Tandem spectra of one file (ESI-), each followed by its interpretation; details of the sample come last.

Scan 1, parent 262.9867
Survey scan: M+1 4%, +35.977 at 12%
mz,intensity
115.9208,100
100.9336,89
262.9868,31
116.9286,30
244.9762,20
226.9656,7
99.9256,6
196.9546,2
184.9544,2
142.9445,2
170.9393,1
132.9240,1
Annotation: Likely inorganic or metal-containing ion. Estimated probability 0.80. tR 394 s. Energy setting: 40.

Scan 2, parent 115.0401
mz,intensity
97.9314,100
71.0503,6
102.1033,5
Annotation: Likely formula C5H8O3 ([M-H]-, ion C5H7O3-). The spectrum may be mixed. tR 394 s. Energy setting: 40.

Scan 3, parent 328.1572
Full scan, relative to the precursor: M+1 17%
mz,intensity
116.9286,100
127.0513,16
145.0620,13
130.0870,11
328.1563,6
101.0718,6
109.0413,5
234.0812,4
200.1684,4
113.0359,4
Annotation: Unassigned. tR 396 s. Energy setting: 40.

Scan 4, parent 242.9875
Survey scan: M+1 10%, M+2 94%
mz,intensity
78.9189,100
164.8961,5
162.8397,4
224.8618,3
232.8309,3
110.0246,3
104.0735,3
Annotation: Likely formula C5H11BrO3 ([M+HCOO]-, ion C6H12BrO5-). Estimated probability 0.71. tR 395 s. Energy setting: 40.
Peak formulas, by exact mass: 78.9189 = Br-
Chance of each structure for C5H11BrO3 [M+HCOO]-: 0.13 2-(bromomethyl)-2-(hydroxymethyl)propane-1,3-diol, OCC(CO)(CO)CBr | 0.03 1-bromopentane-2,3,4-triol, CC(O)C(O)C(O)CBr | 0.84 not listed

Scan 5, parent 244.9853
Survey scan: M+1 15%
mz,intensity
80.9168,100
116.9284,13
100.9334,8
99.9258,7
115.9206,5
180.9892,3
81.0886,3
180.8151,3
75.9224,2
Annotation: Likely inorganic or metal-containing ion. Estimated probability 0.80. tR 396 s. Energy setting: 40.

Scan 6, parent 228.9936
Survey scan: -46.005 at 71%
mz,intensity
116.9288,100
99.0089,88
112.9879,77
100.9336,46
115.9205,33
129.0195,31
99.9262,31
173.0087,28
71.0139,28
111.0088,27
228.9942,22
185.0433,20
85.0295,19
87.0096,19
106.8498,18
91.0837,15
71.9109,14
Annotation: Likely inorganic or metal-containing ion. Estimated probability 0.80. tR 395 s. Energy setting: 40.

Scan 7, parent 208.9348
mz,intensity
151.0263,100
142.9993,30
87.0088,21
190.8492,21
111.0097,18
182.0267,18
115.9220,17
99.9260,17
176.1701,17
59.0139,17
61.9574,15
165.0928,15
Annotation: Unknown. The spectrum may be mixed. tR 394 s. Energy setting: 40.

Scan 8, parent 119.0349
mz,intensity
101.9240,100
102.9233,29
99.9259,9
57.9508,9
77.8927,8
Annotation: Likely inorganic or metal-containing ion. Estimated probability 0.80. The spectrum may be mixed. tR 395 s. Energy setting: 40.

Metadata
MS platform: Thermo Q Exactive HF-X Orbitrap
Method: negative ion data-dependent MS/MS
Run type: pooled QC
Sample: material: Blood (serum); chromatography: HILIC; SeQuant ZIC- pHILIC (150 x 2.1mm,5um)
Project: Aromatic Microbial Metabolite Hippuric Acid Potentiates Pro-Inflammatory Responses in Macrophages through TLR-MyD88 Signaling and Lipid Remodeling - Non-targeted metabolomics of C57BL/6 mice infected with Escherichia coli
